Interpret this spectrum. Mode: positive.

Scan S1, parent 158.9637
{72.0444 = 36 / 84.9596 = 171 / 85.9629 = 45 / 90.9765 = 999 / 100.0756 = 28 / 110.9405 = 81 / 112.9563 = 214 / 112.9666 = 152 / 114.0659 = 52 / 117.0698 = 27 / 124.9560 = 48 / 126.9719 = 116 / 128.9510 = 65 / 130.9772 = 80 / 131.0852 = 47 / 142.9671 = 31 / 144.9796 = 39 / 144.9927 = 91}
Likely inorganic or metal-containing ion. Confidence 0.80. Retention time: 24.4 min.

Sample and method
MS platform: Q Exactive HF
Extract: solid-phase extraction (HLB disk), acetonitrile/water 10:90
Method: LC-HRMS Q Exactive HF, positive mode
Material: river surface water
Setting: river, Luxembourg monitoring
Dataset: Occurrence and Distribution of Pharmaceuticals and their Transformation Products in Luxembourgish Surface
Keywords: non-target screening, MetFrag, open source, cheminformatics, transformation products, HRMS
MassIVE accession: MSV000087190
